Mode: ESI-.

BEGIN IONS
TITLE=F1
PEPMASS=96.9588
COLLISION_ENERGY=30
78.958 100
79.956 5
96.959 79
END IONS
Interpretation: Likely inorganic or metal-containing ion. A better scan would help confirm this. RT 395 s.

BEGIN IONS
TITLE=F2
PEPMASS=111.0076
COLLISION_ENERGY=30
55.018 26 C3H3O- (C2O2 lost)
83.013 100 C4H3O2- (CO lost)
111.007 17 precursor
END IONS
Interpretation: C5H3O3-; most likely C5H4O3 as [M-H]-. No structure assigned. A better scan would help confirm this. RT 396 s.

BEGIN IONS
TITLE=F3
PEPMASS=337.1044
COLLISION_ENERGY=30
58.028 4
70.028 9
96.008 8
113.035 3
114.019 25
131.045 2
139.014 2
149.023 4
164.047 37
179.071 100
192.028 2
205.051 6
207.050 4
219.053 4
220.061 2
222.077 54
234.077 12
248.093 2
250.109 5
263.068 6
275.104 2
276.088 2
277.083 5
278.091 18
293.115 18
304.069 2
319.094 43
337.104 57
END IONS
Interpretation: By mass alone: 114.019 C4H4NO3-, 70.028 C3H4NO-. RT 397 s.

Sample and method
Organism or sample type: Arabidopsis thaliana
Instrument: Thermo Q Exactive HF hybrid Orbitrap
Sample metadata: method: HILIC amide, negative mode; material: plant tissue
Project: Arabidopsis Nit1 knockout metabolomics
